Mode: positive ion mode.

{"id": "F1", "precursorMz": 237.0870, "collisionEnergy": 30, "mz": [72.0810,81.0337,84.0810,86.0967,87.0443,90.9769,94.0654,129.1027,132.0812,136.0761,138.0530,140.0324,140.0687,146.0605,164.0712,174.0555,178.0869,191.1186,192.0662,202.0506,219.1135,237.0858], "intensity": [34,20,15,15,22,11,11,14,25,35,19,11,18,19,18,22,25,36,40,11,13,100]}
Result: Ion formula probably C11H13N2O4+. This scan alone may not settle the call. (p = 0.83).
Fragment ions: 81.0337 = C5H5O+ | 84.0810 = C5H10N+ | 87.0443 = C4H7O2+ | 94.0654 = C6H8N+ | 132.0812 = C9H10N+ | 136.0761 = C8H10NO+ | 146.0605 = C9H8NO+ (C2H5NO3 lost) | 164.0712 = C9H10NO2+ (C2H3NO2 lost) | 174.0555 = C10H8NO2+ (CH5NO2 lost) | 178.0869 = C10H12NO2+ (CHNO2 lost) | 192.0662 = C10H10NO3+ (CH3NO lost) | 202.0506 = C11H8NO3+ (H2O + NH3 lost) | 237.0858 = C11H13N2O4+ (precursor)

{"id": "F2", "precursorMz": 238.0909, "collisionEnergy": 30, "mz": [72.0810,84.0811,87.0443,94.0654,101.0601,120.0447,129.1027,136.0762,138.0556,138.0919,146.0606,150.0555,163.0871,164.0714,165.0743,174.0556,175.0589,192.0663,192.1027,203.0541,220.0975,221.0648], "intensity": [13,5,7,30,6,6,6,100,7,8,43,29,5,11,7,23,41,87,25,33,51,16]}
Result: Neutral losses: NH3 to 221.0648, H2O + NH3 to 203.0541. Small ions: 150.0555 C8H8NO2+, 146.0606 C9H8NO+, 138.0919 C8H12NO+, 138.0556 C7H8NO2+, 136.0762 C8H10NO+, 120.0447 C7H6NO+, 101.0601 C5H9O2+, 94.0654 C6H8N+, 87.0443 C4H7O2+, 84.0811 C5H10N+, 72.0810 C4H10N+.

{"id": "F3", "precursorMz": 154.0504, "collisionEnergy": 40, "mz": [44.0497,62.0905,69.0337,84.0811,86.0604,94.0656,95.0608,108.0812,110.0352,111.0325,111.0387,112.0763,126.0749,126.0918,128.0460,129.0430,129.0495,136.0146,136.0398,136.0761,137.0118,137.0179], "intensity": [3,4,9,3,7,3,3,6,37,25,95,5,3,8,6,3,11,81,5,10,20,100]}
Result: Small ions: 110.0352 C4H4N3O+, 69.0337 C4H5O+.

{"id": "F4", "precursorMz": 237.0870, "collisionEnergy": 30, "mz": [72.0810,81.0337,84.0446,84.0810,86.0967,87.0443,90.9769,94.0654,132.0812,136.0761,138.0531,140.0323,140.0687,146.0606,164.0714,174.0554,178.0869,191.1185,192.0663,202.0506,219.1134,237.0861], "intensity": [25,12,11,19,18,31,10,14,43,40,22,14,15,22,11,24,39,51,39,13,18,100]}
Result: Ion formula probably C11H13N2O4+. This scan alone may not settle the call. (p = 0.86).
Fragment ions: 81.0337 = C5H5O+ | 84.0446 = C4H6NO+ | 84.0810 = C5H10N+ | 87.0443 = C4H7O2+ | 94.0654 = C6H8N+ | 132.0812 = C9H10N+ | 136.0761 = C8H10NO+ | 146.0606 = C9H8NO+ (C2H5NO3 lost) | 164.0714 = C9H10NO2+ (C2H3NO2 lost) | 174.0554 = C10H8NO2+ (CH5NO2 lost) | 178.0869 = C10H12NO2+ (CHNO2 lost) | 192.0663 = C10H10NO3+ (CH3NO lost) | 202.0506 = C11H8NO3+ (H2O + NH3 lost) | 237.0861 = C11H13N2O4+ (precursor)

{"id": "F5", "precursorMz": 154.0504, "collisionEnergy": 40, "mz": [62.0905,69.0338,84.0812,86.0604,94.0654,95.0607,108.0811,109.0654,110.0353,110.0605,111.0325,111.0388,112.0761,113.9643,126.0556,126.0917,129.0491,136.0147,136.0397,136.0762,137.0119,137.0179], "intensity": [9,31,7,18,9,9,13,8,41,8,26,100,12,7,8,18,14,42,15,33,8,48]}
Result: Neutral losses: H2O to 136.0397. Small ions: 136.0397 C7H6NO2+, 126.0556 C6H8NO2+, 110.0605 C6H8NO+, 110.0353 C4H4N3O+, 94.0654 C6H8N+, 69.0338 C4H5O+.

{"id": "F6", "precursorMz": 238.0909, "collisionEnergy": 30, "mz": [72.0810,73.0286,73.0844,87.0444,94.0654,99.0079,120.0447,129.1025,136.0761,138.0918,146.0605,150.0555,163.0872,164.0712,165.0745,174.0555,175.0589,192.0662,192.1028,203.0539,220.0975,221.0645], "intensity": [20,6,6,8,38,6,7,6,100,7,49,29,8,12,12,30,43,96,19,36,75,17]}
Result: Neutral losses: NH3 to 221.0645, H2O + NH3 to 203.0539. Small ions: 163.0872 C9H11N2O+, 150.0555 C8H8NO2+, 146.0605 C9H8NO+, 138.0918 C8H12NO+, 136.0761 C8H10NO+, 120.0447 C7H6NO+, 94.0654 C6H8N+, 87.0444 C4H7O2+, 73.0286 C3H5O2+, 72.0810 C4H10N+.

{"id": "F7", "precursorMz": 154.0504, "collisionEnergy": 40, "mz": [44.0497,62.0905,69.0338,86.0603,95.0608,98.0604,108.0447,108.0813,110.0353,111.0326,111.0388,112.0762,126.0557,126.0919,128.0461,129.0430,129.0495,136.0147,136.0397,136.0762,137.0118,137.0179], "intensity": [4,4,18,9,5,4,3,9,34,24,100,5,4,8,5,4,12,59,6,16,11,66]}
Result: Small ions: 136.0397 C7H6NO2+, 110.0353 C4H4N3O+, 69.0338 C4H5O+.

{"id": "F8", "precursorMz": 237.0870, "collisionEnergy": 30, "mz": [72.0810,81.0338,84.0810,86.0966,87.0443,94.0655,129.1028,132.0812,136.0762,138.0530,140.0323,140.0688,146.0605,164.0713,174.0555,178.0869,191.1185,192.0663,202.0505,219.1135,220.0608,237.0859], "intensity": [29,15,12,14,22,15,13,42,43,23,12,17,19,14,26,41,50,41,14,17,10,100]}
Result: Ion formula probably C11H13N2O4+. This scan alone may not settle the call. (p = 0.85).
Fragment ions: 81.0338 = C5H5O+ | 84.0810 = C5H10N+ | 87.0443 = C4H7O2+ | 94.0655 = C6H8N+ | 132.0812 = C9H10N+ | 136.0762 = C8H10NO+ | 146.0605 = C9H8NO+ (C2H5NO3 lost) | 164.0713 = C9H10NO2+ (C2H3NO2 lost) | 174.0555 = C10H8NO2+ (CH5NO2 lost) | 178.0869 = C10H12NO2+ (CHNO2 lost) | 192.0663 = C10H10NO3+ (CH3NO lost) | 202.0505 = C11H8NO3+ (H2O + NH3 lost) | 220.0608 = C11H10NO4+ (NH3 lost) | 237.0859 = C11H13N2O4+ (precursor)

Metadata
Instrument: Thermo Orbitrap Exploris 480
Preparation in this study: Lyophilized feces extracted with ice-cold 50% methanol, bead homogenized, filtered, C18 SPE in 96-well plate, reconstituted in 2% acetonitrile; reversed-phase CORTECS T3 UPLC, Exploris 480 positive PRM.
Clinical group: healthy control
Material: feces
Extract: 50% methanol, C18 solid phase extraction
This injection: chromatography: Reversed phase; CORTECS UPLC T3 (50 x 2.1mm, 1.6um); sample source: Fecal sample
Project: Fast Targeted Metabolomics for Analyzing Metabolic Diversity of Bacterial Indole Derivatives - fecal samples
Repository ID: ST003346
